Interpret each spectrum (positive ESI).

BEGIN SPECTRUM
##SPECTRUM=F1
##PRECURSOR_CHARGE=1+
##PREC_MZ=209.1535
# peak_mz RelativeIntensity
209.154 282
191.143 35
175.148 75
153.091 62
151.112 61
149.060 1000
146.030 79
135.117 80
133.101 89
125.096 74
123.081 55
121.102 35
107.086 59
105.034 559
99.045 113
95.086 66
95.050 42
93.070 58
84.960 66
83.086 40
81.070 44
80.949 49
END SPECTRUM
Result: Best ion formula, uncertain: C13H21O2+. Much of the strong signal is not assigned to this ion. RT 3.8 min.

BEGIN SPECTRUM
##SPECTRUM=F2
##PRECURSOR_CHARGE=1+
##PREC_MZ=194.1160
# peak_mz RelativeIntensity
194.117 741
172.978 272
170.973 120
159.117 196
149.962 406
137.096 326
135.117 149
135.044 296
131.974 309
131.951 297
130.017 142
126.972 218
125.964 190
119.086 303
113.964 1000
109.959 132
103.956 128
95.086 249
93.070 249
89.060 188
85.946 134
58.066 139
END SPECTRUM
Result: Reads as inorganic or metal-containing ion. This scan alone may not settle the call. RT 3.8 min.

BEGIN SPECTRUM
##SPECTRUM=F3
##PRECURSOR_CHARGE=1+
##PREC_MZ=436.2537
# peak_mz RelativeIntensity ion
402.221 100
401.217 337 C20H33O8+ (H2O + NH3 lost)
384.209 77
383.207 138 C20H31O7+ (2 H2O + NH3 lost)
246.142 129
245.138 992 C12H21O5+ (C8H17NO4 lost)
232.126 192
231.123 1000 C11H19O5+
228.131 77
227.128 947 C12H19O4+
214.116 92
213.112 696 C11H17O4+
189.112 390 C9H17O4+
175.096 418 C8H15O4+
171.101 222 C9H15O3+
157.086 242 C8H13O3+
129.091 121 C7H13O2+
125.096 384 C8H13O+
111.081 228 C7H11O+
107.086 110 C8H11+
97.102 203 C7H13+
83.086 452 C6H11+
END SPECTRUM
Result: Best ion formula, uncertain: C20H38NO9+. RT 3.8 min.

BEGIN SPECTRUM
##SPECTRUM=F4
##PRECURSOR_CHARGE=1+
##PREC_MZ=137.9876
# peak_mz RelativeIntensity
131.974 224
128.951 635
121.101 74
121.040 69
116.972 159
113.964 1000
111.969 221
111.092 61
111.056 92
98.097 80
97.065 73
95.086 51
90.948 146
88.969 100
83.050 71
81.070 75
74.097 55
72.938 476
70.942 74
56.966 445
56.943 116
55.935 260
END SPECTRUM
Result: Reads as inorganic or metal-containing ion. RT 3.8 min.

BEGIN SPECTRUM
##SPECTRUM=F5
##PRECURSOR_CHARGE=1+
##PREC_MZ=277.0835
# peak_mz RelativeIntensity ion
277.084 773 precursor
259.206 438
219.057 903
213.923 766
159.117 519 C12H15+ (CH3KO4 lost)
157.050 822 C7H9O4+ (C6H9K lost)
149.023 809 C8H5O3+ (C5H13KO lost)
147.117 387 C11H15+ (C2H3KO4 lost)
135.117 521 C10H15+ (C3H3KO4 lost)
133.101 450 C10H13+ (C3H5KO4 lost)
123.081 400 C8H11O+ (C5H7KO3 lost)
121.101 873 C9H13+ (C4H5KO4 lost)
107.086 563 C8H11+ (C5H7KO4 lost)
95.086 960 C7H11+ (C6H7KO4 lost)
93.070 888 C7H9+ (C6H9KO4 lost)
91.888 417
90.977 408
81.070 560 C6H9+ (C7H9KO4 lost)
80.948 1000
79.055 476 C6H7+ (C7H11KO4 lost)
69.071 503 C5H9+
59.050 550 C3H7O+
END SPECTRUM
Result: Best ion formula, uncertain: C13H18KO4+. This ion alone may not settle the call. RT 3.8 min.

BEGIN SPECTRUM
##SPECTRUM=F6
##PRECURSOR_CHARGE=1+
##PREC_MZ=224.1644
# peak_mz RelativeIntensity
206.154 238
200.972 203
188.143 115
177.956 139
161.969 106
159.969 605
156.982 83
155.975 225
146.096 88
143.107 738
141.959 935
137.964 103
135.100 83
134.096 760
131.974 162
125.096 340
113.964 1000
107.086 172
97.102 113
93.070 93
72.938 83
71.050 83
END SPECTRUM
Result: Best ion formula, uncertain: C13H22NO2+. Much of the strong signal is not assigned to this ion. RT 3.9 min.

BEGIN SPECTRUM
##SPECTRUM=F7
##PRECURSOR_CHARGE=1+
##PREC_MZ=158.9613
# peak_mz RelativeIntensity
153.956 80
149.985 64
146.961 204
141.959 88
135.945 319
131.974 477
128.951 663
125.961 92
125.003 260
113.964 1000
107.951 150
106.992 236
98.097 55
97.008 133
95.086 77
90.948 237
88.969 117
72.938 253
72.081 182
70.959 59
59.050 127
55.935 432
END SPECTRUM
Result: Reads as inorganic or metal-containing ion. RT 3.9 min.

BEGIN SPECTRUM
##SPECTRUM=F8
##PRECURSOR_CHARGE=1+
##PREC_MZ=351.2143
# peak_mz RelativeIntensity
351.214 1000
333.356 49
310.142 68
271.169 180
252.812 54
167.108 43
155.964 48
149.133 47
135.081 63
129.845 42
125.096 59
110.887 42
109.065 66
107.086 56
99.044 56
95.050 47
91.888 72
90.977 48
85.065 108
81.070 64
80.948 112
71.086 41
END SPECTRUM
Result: The ion is C18H32NaO5+. This ion alone may not settle the call. RT 3.9 min.

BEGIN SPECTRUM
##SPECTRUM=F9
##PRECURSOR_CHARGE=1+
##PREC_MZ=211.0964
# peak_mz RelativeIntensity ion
193.122 30
153.091 31
150.063 102
149.132 45
149.060 1000 C9H9O2+ (piece *CCOC(=O)c1ccccc1)
135.117 56
133.101 76 C10H13+ (CH2O4 lost)
107.086 60 C8H11+ (C3H4O4 lost)
106.037 63
105.034 584 C7H5O+ benzoyl
99.044 67 C5H7O2+ (C6H8O2 lost)
95.086 41 C7H11+ (C4H4O4 lost)
95.050 38
93.070 58 C7H9+ (C4H6O4 lost)
88.076 36
85.065 45 C5H9O+ (C6H6O3 lost)
83.086 44 C6H11+ (C5H4O4 lost)
81.071 60 C6H9+ (C5H6O4 lost)
80.948 48
79.055 38
67.055 37
END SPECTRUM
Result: Likely 2-(2-Hydroxyethoxy)ethyl benzoate, O=C(OCCOCCO)c1ccccc1 (C11H14O4, [M+H]+). Likely class: Benzene and substituted derivatives. RT 3.9 min.
Chance of each structure for C11H14O4 [M+H]+: 72% 2-(2-Hydroxyethoxy)ethyl benzoate, O=C(OCCOCCO)c1ccccc1; 28% not listed

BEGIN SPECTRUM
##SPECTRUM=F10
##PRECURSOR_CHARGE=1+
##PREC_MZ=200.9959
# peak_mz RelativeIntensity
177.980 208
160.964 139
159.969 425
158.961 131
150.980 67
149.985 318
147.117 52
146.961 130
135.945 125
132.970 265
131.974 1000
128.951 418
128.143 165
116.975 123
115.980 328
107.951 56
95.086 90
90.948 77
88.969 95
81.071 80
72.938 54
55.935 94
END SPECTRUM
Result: Reads as inorganic or metal-containing ion. RT 3.9 min.

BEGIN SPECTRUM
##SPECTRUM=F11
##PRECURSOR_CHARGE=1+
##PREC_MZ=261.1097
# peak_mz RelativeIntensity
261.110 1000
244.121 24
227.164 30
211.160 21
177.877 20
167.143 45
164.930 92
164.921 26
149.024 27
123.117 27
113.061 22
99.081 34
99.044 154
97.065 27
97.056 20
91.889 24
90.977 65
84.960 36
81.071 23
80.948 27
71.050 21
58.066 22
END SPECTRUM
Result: The ion is C13H18NaO4+. This ion alone may not settle the call. RT 3.9 min.

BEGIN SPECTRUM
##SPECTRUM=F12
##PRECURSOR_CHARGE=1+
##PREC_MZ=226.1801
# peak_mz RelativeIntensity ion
209.153 405 C13H21O2+ (NH3 lost)
175.149 201
173.132 260 C13H17+ (2 H2O + NH3 lost)
163.940 468
162.007 263
161.969 335
143.997 247
133.101 170 C10H13+ (C3H11NO2 lost)
123.081 172 C8H11O+ (C5H13NO lost)
121.101 218 C9H13+ (C4H11NO2 lost)
117.980 230
114.957 176
109.101 383 C8H13+ (C5H11NO2 lost)
107.086 217 C8H11+ (C5H13NO2 lost)
95.086 679 C7H11+ (C6H13NO2 lost)
93.070 198 C7H9+ (C6H15NO2 lost)
90.977 1000
84.960 260
83.086 205 C6H11+ (C7H13NO2 lost)
81.070 611 C6H9+ (C7H15NO2 lost)
67.055 224 C5H7+ (C8H17NO2 lost)
55.055 153 C4H7+ (C9H17NO2 lost)
END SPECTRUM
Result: Best ion formula, uncertain: C13H24NO2+. RT 3.9 min.

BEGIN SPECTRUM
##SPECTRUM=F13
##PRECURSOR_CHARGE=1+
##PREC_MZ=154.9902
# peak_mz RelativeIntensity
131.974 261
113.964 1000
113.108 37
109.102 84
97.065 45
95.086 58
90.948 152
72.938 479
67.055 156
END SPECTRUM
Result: Probably not a sample metabolite as such: iron adduct ion, FeC4H7N2O+. RT 4.0 min.

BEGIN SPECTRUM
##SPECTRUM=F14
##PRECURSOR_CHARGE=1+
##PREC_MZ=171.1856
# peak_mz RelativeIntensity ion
171.186 171 precursor
155.107 205
149.940 107
148.977 331
143.150 77
142.146 927
131.930 66
130.967 262
128.143 84 C8H18N+ (C2H5N lost)
119.086 87
113.108 232 C6H13N2+ (C4H10 lost)
111.081 66
109.102 1000
107.951 81
101.116 67
100.112 847 C6H14N+ (C4H9N lost)
95.086 83
89.071 95
88.953 73
83.086 80 C6H11+ (C4H12N2 lost)
72.081 96 C4H10N+ (C6H13N lost)
67.055 479 C5H7+ (C5H16N2 lost)
END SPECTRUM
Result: C10H23N2+; most likely C10H22N2 as [M+H]+. No structure assigned. RT 4.0 min.

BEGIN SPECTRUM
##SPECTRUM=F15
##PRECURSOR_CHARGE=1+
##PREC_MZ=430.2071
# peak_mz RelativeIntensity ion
295.153 92
235.133 1000 C14H19O3+ (C6H13NO6 lost)
203.091 55 C9H15O5+
193.086 101 C11H13O3+
175.112 328 C12H15O+
157.101 30
150.063 58
149.060 745 C9H9O2+
147.080 40
142.078 34
133.101 123 C10H13+
131.086 77 C10H11+
129.070 46 C10H9+
125.096 31
117.070 34
115.039 133 C5H7O3+
105.034 54 C7H5O+
93.070 37
89.060 172 C4H9O2+
END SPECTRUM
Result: C20H32NO9+; most likely C20H28O9 as [M+NH4]+. No structure assigned. This scan alone may not settle the call. RT 4.0 min.
Chance of each structure for C20H28O9 [M+NH4]+: 11% O=C(CCCC(=O)OCCOCCOC(=O)c1ccccc1)OCCOCCO (in silico); 89% not listed

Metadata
Source: Homo sapiens
Instrument: Q Exactive
Study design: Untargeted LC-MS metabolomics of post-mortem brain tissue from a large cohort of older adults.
Material: brain tissue
Dataset: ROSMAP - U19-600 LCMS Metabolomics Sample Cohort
